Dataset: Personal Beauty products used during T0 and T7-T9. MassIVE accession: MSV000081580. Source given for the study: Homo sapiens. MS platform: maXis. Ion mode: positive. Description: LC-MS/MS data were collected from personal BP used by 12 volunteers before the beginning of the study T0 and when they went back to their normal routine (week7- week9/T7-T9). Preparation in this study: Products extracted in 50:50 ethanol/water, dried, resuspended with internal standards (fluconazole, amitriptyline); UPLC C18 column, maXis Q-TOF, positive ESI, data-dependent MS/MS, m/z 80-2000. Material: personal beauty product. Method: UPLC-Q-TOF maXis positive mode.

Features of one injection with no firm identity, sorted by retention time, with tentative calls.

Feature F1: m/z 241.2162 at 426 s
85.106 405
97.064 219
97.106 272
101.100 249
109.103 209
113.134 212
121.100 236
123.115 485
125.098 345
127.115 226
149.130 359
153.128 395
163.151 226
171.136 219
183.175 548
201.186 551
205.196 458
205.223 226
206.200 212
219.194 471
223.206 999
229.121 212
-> Ion formula C15H29O2+; adduct and structure open. Much of the strong signal is not assigned to this ion.

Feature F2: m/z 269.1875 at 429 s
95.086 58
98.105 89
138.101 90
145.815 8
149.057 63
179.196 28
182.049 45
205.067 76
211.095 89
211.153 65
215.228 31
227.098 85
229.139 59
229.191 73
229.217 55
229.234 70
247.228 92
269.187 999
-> Best ion formula, uncertain: C17H26NaO+. This ion alone may not settle the call.

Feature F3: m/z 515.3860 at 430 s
97.066 70 C6H9O+
124.096 68
215.141 82
243.027 70
269.188 999
270.189 232
270.238 72
278.692 99
285.712 85
287.201 354 C19H27O2+
287.256 78
288.203 153
289.197 63 C22H25+
299.198 67
303.186 67
317.180 66
335.184 63
377.770 70
388.268 57
391.302 67 C28H39O+
397.263 67
490.366 62
-> Best ion formula, uncertain: C34H52NaO2+. This ion alone may not settle the call.

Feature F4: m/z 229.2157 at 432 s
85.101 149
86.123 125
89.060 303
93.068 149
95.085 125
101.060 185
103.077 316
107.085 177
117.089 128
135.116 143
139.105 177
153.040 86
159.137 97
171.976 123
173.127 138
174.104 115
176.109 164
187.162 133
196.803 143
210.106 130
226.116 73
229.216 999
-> C14H29O2+; most likely C14H28O2 as [M+H]+. No structure assigned.

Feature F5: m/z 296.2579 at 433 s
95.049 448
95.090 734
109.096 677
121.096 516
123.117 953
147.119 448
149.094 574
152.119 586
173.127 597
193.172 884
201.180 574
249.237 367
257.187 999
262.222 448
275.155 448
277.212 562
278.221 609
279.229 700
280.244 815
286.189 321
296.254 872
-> Best ion formula, uncertain: C18H34NO2+. A better scan would help confirm this.

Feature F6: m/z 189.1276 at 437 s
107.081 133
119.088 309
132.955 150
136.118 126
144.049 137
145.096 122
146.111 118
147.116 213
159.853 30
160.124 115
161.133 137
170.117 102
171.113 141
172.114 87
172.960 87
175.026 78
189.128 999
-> Best ion formula, uncertain: C13H17O+.

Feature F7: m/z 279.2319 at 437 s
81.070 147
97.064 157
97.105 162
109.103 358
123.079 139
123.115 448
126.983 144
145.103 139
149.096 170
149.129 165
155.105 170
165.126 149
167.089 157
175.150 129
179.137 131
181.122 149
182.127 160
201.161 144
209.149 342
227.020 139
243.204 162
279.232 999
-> Ion formula C18H31O2+; adduct and structure open. Much of the strong signal is not assigned to this ion.

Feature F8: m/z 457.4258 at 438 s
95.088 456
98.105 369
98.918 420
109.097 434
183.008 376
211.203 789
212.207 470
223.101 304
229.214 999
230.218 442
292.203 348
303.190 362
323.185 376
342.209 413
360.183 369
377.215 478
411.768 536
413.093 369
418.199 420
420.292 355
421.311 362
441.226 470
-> Best ion formula, uncertain: C28H57O4+. Much of the strong signal is not assigned to this ion.

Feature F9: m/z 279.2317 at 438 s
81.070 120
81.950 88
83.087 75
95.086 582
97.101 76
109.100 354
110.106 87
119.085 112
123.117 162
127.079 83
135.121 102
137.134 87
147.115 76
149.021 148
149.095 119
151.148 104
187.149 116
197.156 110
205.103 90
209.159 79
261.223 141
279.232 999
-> Ion formula C18H31O2+; adduct and structure open.

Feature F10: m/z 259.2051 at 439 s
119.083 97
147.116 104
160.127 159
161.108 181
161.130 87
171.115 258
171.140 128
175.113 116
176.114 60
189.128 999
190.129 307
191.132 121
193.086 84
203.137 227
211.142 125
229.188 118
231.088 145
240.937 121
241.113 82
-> Best ion formula, uncertain: C16H28NaO+. This ion alone may not settle the call. Much of the strong signal is not assigned to this ion.

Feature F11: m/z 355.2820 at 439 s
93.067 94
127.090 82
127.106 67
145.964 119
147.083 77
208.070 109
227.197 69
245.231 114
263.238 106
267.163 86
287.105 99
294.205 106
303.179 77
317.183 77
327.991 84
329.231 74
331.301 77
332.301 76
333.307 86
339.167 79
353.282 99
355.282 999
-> Best ion formula, uncertain: C21H39O4+. A better scan would help confirm this.

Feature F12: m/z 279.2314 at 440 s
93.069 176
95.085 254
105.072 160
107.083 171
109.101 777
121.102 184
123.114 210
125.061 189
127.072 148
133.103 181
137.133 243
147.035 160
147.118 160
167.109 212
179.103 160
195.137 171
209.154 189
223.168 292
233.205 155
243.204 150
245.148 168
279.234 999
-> Ion formula C18H31O2+; adduct and structure open.

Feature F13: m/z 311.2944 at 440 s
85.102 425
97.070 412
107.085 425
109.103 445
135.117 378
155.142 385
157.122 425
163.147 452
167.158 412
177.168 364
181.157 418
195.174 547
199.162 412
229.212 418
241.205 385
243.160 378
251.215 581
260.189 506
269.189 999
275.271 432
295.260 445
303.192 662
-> Best ion formula, uncertain: C20H39O2+. Much of the strong signal is not assigned to this ion.

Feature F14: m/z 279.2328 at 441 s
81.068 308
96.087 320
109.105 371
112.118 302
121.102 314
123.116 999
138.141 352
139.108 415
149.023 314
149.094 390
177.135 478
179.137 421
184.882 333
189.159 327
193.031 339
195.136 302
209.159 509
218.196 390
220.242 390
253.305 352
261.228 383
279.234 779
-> Best ion formula, uncertain: C18H31O2+. Much of the strong signal is not assigned to this ion.

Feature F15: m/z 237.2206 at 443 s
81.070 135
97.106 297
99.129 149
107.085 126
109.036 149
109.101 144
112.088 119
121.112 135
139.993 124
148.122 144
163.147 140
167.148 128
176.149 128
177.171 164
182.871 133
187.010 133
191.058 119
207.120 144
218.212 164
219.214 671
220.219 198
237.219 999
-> Ion formula C16H29O+; adduct and structure open. Much of the strong signal is not assigned to this ion.
